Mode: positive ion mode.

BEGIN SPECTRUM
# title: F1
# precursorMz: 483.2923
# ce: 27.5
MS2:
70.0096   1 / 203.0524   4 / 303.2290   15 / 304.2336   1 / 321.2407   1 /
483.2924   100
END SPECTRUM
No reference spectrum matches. Tentative formulas, best first: C24H44NaO8+ (78% of fragment height). Neutral losses: C6H12O6 to 303.2290.
